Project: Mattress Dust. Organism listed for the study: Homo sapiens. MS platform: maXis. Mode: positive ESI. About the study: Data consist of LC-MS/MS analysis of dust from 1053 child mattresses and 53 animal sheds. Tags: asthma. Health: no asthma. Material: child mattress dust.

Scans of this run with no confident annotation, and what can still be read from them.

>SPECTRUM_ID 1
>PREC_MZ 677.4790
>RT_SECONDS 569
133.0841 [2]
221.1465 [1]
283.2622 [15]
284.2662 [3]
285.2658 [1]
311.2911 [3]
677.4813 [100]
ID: Tentatively CCCCCCCCCCCCCCOCCOCCOCCOCCOCCOCCOCCOCCOCCOCCO or a related isomer (C34H70O11, [M+Na]+). Another ion of the same compound would help confirm this.
Peak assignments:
- 677.4813 = C34H70NaO11+ precursor
- 311.2911 = C20H39O2+
- 283.2622 = C18H35O2+

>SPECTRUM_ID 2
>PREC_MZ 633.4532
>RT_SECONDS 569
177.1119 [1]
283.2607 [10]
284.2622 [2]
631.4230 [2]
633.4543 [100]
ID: Best ion formula, uncertain: C32H66NaO10+. Another ion of the same compound would help confirm this.
Peak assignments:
- 633.4543 = C32H66NaO10+ precursor
- 283.2607 = C18H35O2+

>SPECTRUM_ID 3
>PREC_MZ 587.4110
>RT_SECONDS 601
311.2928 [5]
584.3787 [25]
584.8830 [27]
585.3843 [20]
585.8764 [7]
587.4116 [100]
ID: Composition C30H60NaO9+; not identified further. Another ion of the same compound would help confirm this.

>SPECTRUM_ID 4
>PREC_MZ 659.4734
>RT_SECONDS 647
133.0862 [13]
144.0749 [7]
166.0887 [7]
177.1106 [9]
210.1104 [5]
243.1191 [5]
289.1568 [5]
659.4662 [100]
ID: Tentatively CCCCCCCCCCCCCCCCCC(=O)OCCOCCOCCOCCOCCOCCOCCOCCO or a related isomer (C34H68O10, [M+Na]+). This scan alone may not settle the call.
Possible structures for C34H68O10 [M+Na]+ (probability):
- CCCCCCCCCCCCCCCCCC(=O)OCCOCCOCCOCCOCCOCCOCCOCCO: 0.54
- none of these: 0.46

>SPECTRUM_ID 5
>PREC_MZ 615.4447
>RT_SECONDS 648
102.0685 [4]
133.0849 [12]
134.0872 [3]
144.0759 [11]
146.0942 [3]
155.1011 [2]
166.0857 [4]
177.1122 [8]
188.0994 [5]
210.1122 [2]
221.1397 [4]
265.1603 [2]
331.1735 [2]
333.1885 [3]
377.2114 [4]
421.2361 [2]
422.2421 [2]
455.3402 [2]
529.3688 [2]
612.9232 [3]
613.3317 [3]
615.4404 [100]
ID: Ion C32H64NaO9+, likely [M+Na]+ of C32H64O9; structure open. Class: Fatty Acyls. Another ion of the same compound would help confirm this.
Peak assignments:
- 615.4404 = C32H64NaO9+ precursor
- 421.2361 = C18H38NaO9+
- 377.2114 = C16H34NaO8+
- 265.1603 = C19H21O+

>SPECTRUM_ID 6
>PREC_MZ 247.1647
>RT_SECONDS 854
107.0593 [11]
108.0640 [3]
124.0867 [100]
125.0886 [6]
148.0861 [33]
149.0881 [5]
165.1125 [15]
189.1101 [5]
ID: Best ion formula, uncertain: C12H19N6+.
Peak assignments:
- 165.1125 = C8H13N4+ (loss of C4H6N2)
- 148.0861 = C8H10N3+ (loss of C4H9N3)
- 124.0867 = C6H10N3+
- 107.0593 = C6H7N2+

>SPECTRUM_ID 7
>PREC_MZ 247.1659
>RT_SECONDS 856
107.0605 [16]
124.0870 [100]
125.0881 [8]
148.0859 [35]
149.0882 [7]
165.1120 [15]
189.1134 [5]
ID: Best ion formula, uncertain: C12H19N6+.
Peak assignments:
- 189.1134 = C10H13N4+ (loss of C2H6N2)
- 165.1120 = C8H13N4+ (loss of C4H6N2)
- 148.0859 = C8H10N3+ (loss of C4H9N3)
- 124.0870 = C6H10N3+
- 107.0605 = C6H7N2+
